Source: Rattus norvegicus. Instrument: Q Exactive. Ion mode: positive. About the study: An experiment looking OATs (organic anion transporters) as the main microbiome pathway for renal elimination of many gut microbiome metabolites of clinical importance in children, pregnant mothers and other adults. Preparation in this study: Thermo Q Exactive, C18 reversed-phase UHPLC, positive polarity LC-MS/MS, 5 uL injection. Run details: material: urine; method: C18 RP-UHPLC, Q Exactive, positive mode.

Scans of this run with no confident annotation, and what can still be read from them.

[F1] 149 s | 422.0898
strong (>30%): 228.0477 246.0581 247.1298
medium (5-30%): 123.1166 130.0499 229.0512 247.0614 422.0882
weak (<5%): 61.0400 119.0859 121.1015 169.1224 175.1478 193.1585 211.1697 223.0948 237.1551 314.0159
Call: Mass differences fit C6H8O6 to 246.0581. Small ions: 130.0499 C5H8NO3+, 123.1166 C9H15+.

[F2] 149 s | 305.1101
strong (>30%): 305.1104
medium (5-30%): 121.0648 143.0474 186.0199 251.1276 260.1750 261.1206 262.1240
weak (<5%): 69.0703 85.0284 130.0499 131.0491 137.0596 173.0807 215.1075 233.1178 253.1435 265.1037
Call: Ion formula probably C13H18N2NaO5+.
Peaks: 305.1104 = precursor; 265.1037 = C12H18NaO5+ loss of CN2; 261.1206 = C12H18N2NaO3+ loss of CO2; 173.0807 = C8H13O4+; 143.0474 = C8H8NaO+; 137.0596 = C8H9O2+; 131.0491 = C9H7O+; 130.0499 = C5H8NO3+; 121.0648 = C8H9O+; 85.0284 = C4H5O2+; 69.0703 = C5H9+

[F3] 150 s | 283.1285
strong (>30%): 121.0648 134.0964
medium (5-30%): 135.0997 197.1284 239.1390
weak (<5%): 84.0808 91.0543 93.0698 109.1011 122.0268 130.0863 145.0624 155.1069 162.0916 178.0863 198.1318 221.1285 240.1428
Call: Ion formula probably C13H19N2O5+. Another ion of the same compound would help confirm this.
Peaks: 239.1390 = C12H19N2O3+ loss of CO2; 197.1284 = C10H17N2O2+ loss of C3H2O3; 134.0964 = C9H12N+; 121.0648 = C8H9O+

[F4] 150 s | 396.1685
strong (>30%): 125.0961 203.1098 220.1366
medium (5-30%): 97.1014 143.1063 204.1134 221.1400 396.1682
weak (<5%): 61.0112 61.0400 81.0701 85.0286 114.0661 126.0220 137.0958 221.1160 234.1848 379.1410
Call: Ion formula probably C16H30NO8S+.
Peaks: 396.1682 = precursor; 220.1366 = C10H22NO2S+; 203.1098 = C10H19O2S+; 143.1063 = C8H15O2+; 125.0961 = C8H13O+; 97.1014 = C7H13+

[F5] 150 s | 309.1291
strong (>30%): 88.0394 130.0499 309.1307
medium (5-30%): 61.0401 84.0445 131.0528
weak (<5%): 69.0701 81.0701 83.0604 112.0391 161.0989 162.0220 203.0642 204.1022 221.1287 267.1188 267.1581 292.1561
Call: Small ions: 130.0499 C5H8NO3+, 88.0394 C3H6NO2+, 84.0445 C4H6NO+.

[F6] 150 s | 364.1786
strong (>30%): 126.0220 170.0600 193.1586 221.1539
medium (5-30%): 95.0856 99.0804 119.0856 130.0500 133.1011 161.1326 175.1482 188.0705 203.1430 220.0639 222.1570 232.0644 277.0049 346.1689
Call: Ion C16H30NO6S+, likely [M+H]+ of C16H29NO6S; structure open. Class: Fatty Acyls.
Peaks: 346.1689 = C16H28NO5S+ loss of H2O; 232.0644 = C9H14NO4S+; 221.1539 = C14H21O2+; 220.0639 = C8H14NO4S+; 203.1430 = C14H19O+; 193.1586 = C13H21O+; 188.0705 = C11H10NO2+; 175.1482 = C13H19+; 170.0600 = C11H8NO+; 161.1326 = C12H17+; 133.1011 = C10H13+; 130.0500 = C5H8NO3+; 126.0220 = C2H8NO3S+; 119.0856 = C9H11+; 99.0804 = C6H11O+; 95.0856 = C7H11+
Structure candidates for C16H29NO6S [M+H]+, most likely first: CCCCCC(=O)CCC(=O)CCCCC(=O)NCCS(=O)(=O)O (in silico): 15%; CCCCCC(=O)CCCC(=O)CCCC(=O)NCCS(=O)(=O)O (in silico): 3%; other: 82%

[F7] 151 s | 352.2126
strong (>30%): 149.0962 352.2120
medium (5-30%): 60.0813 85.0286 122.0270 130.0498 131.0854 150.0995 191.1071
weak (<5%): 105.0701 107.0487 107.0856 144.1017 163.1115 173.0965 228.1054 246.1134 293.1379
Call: Ion formula probably C19H30NO5+. This scan alone may not settle the call.
Peaks: 352.2120 = precursor; 293.1379 = C16H21O5+ loss of C3H9N; 191.1071 = C12H15O2+; 173.0965 = C12H13O+; 163.1115 = C11H15O+; 149.0962 = C10H13O+; 144.1017 = C7H14NO2+; 131.0854 = C10H11+; 130.0498 = C5H8NO3+; 107.0856 = C8H11+; 107.0487 = C7H7O+; 105.0701 = C8H9+; 85.0286 = C4H5O2+; 60.0813 = C3H10N+
Structure candidates for C19H29NO5 [M+H]+, most likely first: O=C(O)CNCC1CCC2(CC1)OOC1(O2)C2CC3CC(C2)CC1C3: 6%; CCOC(=O)CN1CCC2(CC1)OOC1(O2)C2CC3CC(C2)CC1C3: 3%; C=CC=CCC1C(=O)CCC1CC(=O)OC(CC(=O)[O-])C[N+](C)(C)C (in silico): 3%; other: 88%

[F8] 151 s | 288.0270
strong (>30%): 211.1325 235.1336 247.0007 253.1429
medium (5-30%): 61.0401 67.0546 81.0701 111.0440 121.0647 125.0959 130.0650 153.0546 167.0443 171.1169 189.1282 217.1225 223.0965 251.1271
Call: Small ions: 153.0546 C8H9O3+, 130.0650 C9H8N+, 121.0647 C8H9O+, 111.0440 C6H7O2+, 81.0701 C6H9+, 67.0546 C5H7+.

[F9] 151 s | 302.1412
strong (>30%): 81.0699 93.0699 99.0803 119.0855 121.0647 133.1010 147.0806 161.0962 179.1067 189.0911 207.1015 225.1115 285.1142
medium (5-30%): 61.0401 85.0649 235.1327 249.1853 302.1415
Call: Ion formula probably C14H24NO4S+.
Peaks: 302.1415 = precursor; 235.1327 = C14H19O3+ loss of H5NOS; 225.1115 = C12H17O4+ loss of C2H7NS; 207.1015 = C12H15O3+ loss of C2H9NOS; 189.0911 = C12H13O2+; 179.1067 = C11H15O2+; 161.0962 = C11H13O+; 147.0806 = C10H11O+; 133.1010 = C10H13+; 121.0647 = C8H9O+; 119.0855 = C9H11+; 99.0803 = C6H11O+; 93.0699 = C7H9+; 85.0649 = C5H9O+; 81.0699 = C6H9+

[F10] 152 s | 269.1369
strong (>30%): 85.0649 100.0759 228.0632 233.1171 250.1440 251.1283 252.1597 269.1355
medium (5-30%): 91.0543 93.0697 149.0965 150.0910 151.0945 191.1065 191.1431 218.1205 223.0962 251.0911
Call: Mass differences fit C2H6O to 223.0962. Small ions: 149.0965 C10H13O+, 100.0759 C5H10NO+, 93.0697 C7H9+, 91.0543 C7H7+, 85.0649 C5H9O+.

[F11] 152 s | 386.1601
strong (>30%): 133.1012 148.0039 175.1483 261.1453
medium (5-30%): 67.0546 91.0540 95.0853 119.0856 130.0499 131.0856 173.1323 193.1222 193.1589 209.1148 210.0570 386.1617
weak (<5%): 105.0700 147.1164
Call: Ion C16H29NNaO6S+, likely [M+Na]+ of C16H29NO6S; structure open. This scan alone may not settle the call.
Peaks: 386.1617 = precursor; 261.1453 = C14H22NaO3+; 209.1148 = C10H18NaO3+; 193.1589 = C13H21O+; 193.1222 = C12H17O2+; 175.1483 = C13H19+; 173.1323 = C13H17+; 147.1164 = C11H15+; 133.1012 = C10H13+; 131.0856 = C10H11+; 130.0499 = C5H8NO3+; 119.0856 = C9H11+; 105.0700 = C8H9+; 95.0853 = C7H11+; 91.0540 = C7H7+; 67.0546 = C5H7+

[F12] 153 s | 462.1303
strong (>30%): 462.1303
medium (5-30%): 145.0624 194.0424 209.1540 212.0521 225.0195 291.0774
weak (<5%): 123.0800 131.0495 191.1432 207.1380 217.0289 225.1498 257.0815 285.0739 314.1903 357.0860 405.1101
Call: Ion C19H25N3NaO7S+, likely [M+Na]+ of C19H25N3O7S; structure open. This scan alone may not settle the call.
Peaks: 462.1303 = precursor; 225.1498 = C14H20NNa+•; 225.0195 = C8H10NaO4S+; 209.1540 = C13H21O2+; 207.1380 = C13H19O2+; 194.0424 = C7H9NNaO4+; 191.1432 = C13H19O+; 145.0624 = C8H10NaO+; 131.0495 = C9H7O+; 123.0800 = C8H11O+
Structure candidates for C19H25N3O7S [M+Na]+, most likely first: CC(=O)NC(CCC(=O)NC(CSCc1ccccc1)C(=O)NCC(=O)O)C(=O)O (in silico): 20%; other: 80%

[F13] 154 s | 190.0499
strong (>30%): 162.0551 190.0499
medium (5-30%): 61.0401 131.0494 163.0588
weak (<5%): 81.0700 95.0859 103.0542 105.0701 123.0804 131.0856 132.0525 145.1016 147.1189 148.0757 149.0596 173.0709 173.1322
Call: Ion C10H8NO3+, likely [M+H]+ of C10H7NO3; structure open.
Peaks: 190.0499 = precursor; 162.0551 = C9H8NO2+ loss of CO; 131.0494 = C9H7O+ loss of CHNO2
Structure candidates for C10H7NO3 [M+H]+, most likely first: Kynurenic acid, O=C(O)c1cc(=O)c2ccccc2[nH]1: 43%; (8-hydroxyquinolin-2-yl) formate, O=COc1ccc2cccc(O)c2n1: 9%; 2-methoxyquinoline-5,8-dione, COc1ccc2c(n1)C(=O)C=CC2=O: 5%; other: 43%

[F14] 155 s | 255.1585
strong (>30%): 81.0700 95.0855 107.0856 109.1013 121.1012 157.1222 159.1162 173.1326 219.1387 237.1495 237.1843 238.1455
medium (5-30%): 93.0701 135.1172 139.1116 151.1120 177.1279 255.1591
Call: Ion formula C14H23O4+; adduct and structure open.
Peaks: 255.1591 = precursor; 237.1495 = C14H21O3+ loss of H2O; 219.1387 = C14H19O2+ loss of 2 H2O; 177.1279 = C12H17O+ loss of C2H6O3; 173.1326 = C13H17+ loss of CH6O4; 159.1162 = C12H15+ loss of C2H8O4; 157.1222 = C9H17O2+ loss of C5H6O2; 151.1120 = C10H15O+; 139.1116 = C9H15O+; 135.1172 = C10H15+; 121.1012 = C9H13+; 109.1013 = C8H13+; 107.0856 = C8H11+; 95.0855 = C7H11+; 93.0701 = C7H9+; 81.0700 = C6H9+

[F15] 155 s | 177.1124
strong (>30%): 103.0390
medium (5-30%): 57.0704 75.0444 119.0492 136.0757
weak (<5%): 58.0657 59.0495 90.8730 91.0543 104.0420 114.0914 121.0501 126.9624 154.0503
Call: Ion C8H17O4+, likely [M+H]+ of C8H16O4; structure open.
Peaks: 121.0501 = C4H9O4+ loss of C4H8; 103.0390 = C4H7O3+ loss of C4H10O; 75.0444 = C3H7O2+; 57.0704 = C4H9+
Structure candidates for C8H16O4 [M+H]+, most likely first: butyl 2-(2-hydroxyethoxy)acetate, CCCCOC(=O)COCCO: 16%; (2-butoxyethoxy)acetic acid, CCCCOCCOCC(=O)O: 13%; methyl 2,2-diethoxypropanoate, CCOC(C)(OCC)C(=O)OC: 5%; other: 66%

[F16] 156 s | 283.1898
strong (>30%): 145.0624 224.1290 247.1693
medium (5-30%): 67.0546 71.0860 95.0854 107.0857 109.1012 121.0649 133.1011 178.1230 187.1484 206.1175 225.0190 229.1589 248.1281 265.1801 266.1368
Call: Ion formula probably C16H27O4+. Some main peaks are unassigned, so the spectrum may be mixed.

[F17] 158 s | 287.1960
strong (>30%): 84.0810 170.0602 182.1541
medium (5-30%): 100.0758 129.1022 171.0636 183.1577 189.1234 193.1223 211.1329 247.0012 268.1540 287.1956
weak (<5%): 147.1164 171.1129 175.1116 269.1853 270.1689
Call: Ion C14H27N2O4+, likely [M+H]+ of C14H26N2O4; structure open. Class: Carboxylic acids and derivatives.
Peaks: 287.1956 = precursor; 270.1689 = C14H24NO4+ loss of NH3; 269.1853 = C14H25N2O3+ loss of H2O; 211.1329 = C12H19O3+ loss of C2H8N2O; 193.1223 = C12H17O2+ loss of C2H10N2O2; 189.1234 = C8H17N2O3+ loss of C6H10O; 182.1541 = C11H20NO+; 175.1116 = C12H15O+; 171.1129 = C8H15N2O2+; 147.1164 = C11H15+; 129.1022 = C6H13N2O+; 100.0758 = C5H10NO+; 84.0810 = C5H10N+
Structure candidates for C14H26N2O4 [M+H]+, most likely first: CCCCCC(=O)NCCCCC(NC(C)=O)C(=O)O (in silico): 17%; other: 83%

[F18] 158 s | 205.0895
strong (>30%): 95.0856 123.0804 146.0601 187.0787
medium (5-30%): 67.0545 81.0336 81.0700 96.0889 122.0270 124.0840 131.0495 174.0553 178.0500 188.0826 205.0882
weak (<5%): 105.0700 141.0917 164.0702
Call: Ion formula probably C9H17O3S+. This spectrum alone may not be enough to confirm it.
Peaks: 205.0882 = precursor; 187.0787 = C9H15O2S+ loss of H2O; 123.0804 = C8H11O+ loss of CH6O2S; 95.0856 = C7H11+; 81.0700 = C6H9+; 81.0336 = C5H5O+; 67.0545 = C5H7+

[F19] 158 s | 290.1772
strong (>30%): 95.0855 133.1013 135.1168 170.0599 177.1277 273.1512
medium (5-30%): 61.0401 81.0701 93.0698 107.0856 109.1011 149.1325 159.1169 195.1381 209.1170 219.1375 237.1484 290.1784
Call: Mass differences fit NH3 to 273.1512. Small ions: 109.1011 C8H13+, 95.0855 C7H11+, 81.0701 C6H9+.

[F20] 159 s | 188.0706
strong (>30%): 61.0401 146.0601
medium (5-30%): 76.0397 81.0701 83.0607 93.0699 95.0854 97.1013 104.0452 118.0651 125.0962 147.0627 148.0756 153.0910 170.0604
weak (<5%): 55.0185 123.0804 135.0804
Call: Ion formula probably C11H10NO2+. Some main peaks are unassigned, so the spectrum may be mixed.

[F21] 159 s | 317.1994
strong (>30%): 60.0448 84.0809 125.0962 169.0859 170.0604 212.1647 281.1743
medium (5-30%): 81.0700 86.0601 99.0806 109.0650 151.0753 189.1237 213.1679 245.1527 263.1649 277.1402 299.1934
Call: Small ions: 125.0962 C8H13O+, 109.0650 C7H9O+, 99.0806 C6H11O+, 86.0601 C4H8NO+, 84.0809 C5H10N+, 81.0700 C6H9+, 60.0448 C2H6NO+.

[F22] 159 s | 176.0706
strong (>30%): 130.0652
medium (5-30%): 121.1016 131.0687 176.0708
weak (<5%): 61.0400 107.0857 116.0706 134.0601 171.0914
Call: Likely Indole-3-acetic acid, O=C(O)Cc1c[nH]c2ccccc12 (C10H9NO2, [M+H]+). Class: Indoles and derivatives.
Peaks: 176.0708 = precursor; 130.0652 = C9H8N+ indolylmethyl (quinolinium)
Structure candidates for C10H9NO2 [M+H]+, most likely first: Indole-3-acetic acid, O=C(O)Cc1c[nH]c2ccccc12: 76%; other: 24%

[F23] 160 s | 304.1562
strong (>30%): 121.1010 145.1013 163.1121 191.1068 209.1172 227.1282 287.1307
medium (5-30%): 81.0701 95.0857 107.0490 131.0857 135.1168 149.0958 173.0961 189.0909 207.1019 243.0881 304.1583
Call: Mass differences fit NH3 to 287.1307. Small ions: 163.1121 C11H15O+, 145.1013 C11H13+, 135.1168 C10H15+, 131.0857 C10H11+, 121.1010 C9H13+, 95.0857 C7H11+, 81.0701 C6H9+.

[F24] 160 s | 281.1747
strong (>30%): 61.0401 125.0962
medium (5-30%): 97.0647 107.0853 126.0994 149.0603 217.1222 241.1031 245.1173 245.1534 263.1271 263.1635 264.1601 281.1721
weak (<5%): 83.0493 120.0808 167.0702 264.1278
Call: Ion formula probably C16H25O4+.
Peaks: 281.1721 = precursor; 263.1635 = C16H23O3+ loss of H2O; 245.1534 = C16H21O2+ loss of 2 H2O; 217.1222 = C14H17O2+ loss of C2H8O2; 167.0702 = C9H11O3+; 149.0603 = C9H9O2+; 125.0962 = C8H13O+; 107.0853 = C8H11+; 97.0647 = C6H9O+

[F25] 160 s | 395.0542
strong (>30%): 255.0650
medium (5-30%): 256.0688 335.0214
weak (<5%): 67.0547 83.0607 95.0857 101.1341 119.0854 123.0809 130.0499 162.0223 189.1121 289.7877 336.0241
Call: Tentative formulas, best first: C16H15N2O8S+, score 0.88. The first would be C16H14N2O8S as [M+H]+. Under C16H15N2O8S+: fragments: 335.0214 C15H11O7S+, 255.0650 C15H11O4+.
